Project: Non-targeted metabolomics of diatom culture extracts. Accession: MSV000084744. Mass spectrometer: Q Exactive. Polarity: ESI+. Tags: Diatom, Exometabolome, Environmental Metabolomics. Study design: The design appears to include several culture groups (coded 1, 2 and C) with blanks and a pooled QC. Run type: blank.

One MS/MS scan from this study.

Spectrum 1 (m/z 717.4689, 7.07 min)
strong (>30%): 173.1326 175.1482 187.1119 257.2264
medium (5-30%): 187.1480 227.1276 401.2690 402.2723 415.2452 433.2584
By mass alone: 173.1326 C13H17+.
